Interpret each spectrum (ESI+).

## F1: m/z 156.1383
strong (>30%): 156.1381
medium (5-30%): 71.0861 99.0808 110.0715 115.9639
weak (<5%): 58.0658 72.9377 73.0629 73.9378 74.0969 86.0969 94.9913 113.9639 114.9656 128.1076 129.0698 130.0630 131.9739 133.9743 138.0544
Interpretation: Ion formula probably C9H18NO+. Eluted at 1.3 min.

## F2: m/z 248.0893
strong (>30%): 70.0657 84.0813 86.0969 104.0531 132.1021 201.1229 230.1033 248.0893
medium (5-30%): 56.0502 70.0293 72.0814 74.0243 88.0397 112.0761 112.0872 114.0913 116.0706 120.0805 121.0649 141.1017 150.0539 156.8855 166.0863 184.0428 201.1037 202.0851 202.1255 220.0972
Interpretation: Ion formula probably C11H15NNaO4+. Eluted at 0.7 min.
Assigned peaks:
- m/z 56.0502 C3H6N+ (loss of C8H9NaO4)
- m/z 70.0293 C3H4NO+ (loss of C8H11NaO3)
- m/z 70.0657 C4H8N+ (loss of C7H7NaO4)
- m/z 72.0814 C4H10N+ (loss of C7H5NaO4)
- m/z 74.0243 C2H4NO2+ (loss of C9H11NaO2)
- m/z 84.0813 C5H10N+ (loss of C6H5NaO4)
- m/z 86.0969 C5H12N+ (loss of C6H3NaO4)
- m/z 88.0397 C3H6NO2+ (loss of C8H9NaO2)
- m/z 112.0761 C6H10NO+ (loss of C5H5NaO3)
- m/z 116.0706 C5H10NO2+ (loss of C6H5NaO2)
- m/z 120.0805 C8H10N+ (loss of C3H5NaO4)
- m/z 121.0649 C8H9O+ (loss of C3H6NNaO3)
- m/z 166.0863 C9H12NO2+ (loss of C2H3NaO2)
- m/z 248.0893 precursor

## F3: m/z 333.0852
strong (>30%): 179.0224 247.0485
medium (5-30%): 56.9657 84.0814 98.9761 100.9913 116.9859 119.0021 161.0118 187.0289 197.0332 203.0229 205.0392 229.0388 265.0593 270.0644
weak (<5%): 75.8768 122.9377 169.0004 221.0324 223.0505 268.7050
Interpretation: Precursor loses C6H10O4 to 187.0289. Small ions: 84.0814 C5H10N+. Eluted at 1.7 min.

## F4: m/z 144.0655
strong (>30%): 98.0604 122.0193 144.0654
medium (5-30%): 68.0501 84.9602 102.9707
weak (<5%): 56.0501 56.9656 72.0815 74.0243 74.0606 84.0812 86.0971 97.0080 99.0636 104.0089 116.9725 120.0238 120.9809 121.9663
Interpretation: Ion formula probably C6H10NO3+. Another ion of the same compound would help confirm this. Eluted at 0.9 min.

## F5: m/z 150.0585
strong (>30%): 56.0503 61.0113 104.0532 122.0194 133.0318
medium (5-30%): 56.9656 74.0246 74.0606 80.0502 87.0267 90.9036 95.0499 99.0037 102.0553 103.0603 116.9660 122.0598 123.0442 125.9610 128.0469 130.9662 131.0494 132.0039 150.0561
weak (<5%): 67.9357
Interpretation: Likely Methionine, CSCCC(N)C(=O)O (C5H11NO2S, [M+H]+). Class: Carboxylic acids and derivatives. Eluted at 1.0 min.
Ranked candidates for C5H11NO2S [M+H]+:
- Methionine, CSCCC(N)C(=O)O 0.89
- none of these 0.11
Assigned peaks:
- m/z 56.0503 C3H6N+ (loss of C2H6O2S)
- m/z 61.0113 C2H5S+ (loss of C3H7NO2)
- m/z 74.0246 C2H4NO2+ (loss of C3H8S)
- m/z 74.0606 C3H8NO+ (loss of C2H4OS)
- m/z 80.0502 C5H6N+ (loss of H6O2S)
- m/z 87.0267 C4H7S+ (loss of CH5NO2)
- m/z 102.0553 C4H8NO2+ (loss of CH4S)
- m/z 104.0532 C4H10NS+ (loss of CH2O2)
- m/z 133.0318 C5H9O2S+ (loss of NH3)

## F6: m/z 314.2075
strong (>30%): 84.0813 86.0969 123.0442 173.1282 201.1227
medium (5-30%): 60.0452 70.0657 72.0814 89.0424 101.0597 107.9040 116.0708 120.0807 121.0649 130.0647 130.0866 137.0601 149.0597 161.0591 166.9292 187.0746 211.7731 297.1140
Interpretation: Ion formula probably C15H28N3O4+. Another ion of the same compound would help confirm this. Eluted at 2.6 min.
Assigned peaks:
- m/z 60.0452 C2H6NO+
- m/z 70.0657 C4H8N+
- m/z 72.0814 C4H10N+
- m/z 84.0813 C5H10N+
- m/z 86.0969 C5H12N+
- m/z 101.0597 C5H9O2+
- m/z 116.0708 C5H10NO2+ (loss of C10H18N2O2)
- m/z 120.0807 C8H10N+ (loss of C7H18N2O4)
- m/z 121.0649 C8H9O+ (loss of C7H19N3O3)
- m/z 123.0442 C7H7O2+ (loss of C8H21N3O2)
- m/z 130.0647 C9H8N+ (loss of C6H20N2O4)
- m/z 130.0866 C6H12NO2+ (loss of C9H16N2O2)
- m/z 137.0601 C8H9O2+ (loss of C7H19N3O2)
- m/z 149.0597 C9H9O2+ (loss of C6H19N3O2)
- m/z 161.0591 C10H9O2+ (loss of C5H19N3O2)
- m/z 173.1282 C8H17N2O2+ (loss of C7H11NO2)
- m/z 201.1227 C9H17N2O3+ (loss of C6H11NO)

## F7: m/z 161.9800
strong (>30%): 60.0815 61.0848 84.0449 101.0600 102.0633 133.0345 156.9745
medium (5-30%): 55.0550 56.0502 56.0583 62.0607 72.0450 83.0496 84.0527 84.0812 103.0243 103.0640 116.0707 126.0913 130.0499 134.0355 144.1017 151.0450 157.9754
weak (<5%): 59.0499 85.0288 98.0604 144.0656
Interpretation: Unassigned. Eluted at 0.3 min.

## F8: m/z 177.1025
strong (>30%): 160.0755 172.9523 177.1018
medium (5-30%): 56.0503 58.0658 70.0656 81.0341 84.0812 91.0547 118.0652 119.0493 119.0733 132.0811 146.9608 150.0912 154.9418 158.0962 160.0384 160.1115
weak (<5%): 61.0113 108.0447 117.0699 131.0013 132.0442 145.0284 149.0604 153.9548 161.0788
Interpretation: Ion formula probably C10H13N2O+. Eluted at 0.6 min.
Assigned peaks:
- m/z 56.0503 C3H6N+ (loss of C7H7NO)
- m/z 58.0658 C3H8N+ (loss of C7H5NO)
- m/z 70.0656 C4H8N+ (loss of C6H5NO)
- m/z 81.0341 C5H5O+ (loss of C5H8N2)
- m/z 84.0812 C5H10N+ (loss of C5H3NO)
- m/z 91.0547 C7H7+ (loss of C3H6N2O)
- m/z 108.0447 C6H6NO+ (loss of C4H7N)
- m/z 118.0652 C8H8N+ (loss of C2H5NO)
- m/z 119.0493 C8H7O+ (loss of C2H6N2)
- m/z 132.0811 C9H10N+ (loss of CH3NO)
- m/z 150.0912 C9H12NO+ (loss of HCN)
- m/z 160.0755 C10H10NO+ (loss of NH3)
- m/z 177.1018 precursor

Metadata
Sample origin: Rattus norvegicus
Acquired on: Q Exactive
Method: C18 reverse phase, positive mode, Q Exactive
Time: time point 1
Treatment: prebiotic diet (GOS and polydextrose)
Latitude and longitude as deposited: 42.06 N, 87.67 W
Strain: Sprague Dawley
Extract: methanol-water methanol-water (1:1)
Material: feces
Project: ONR Primary - Stool and Plasma
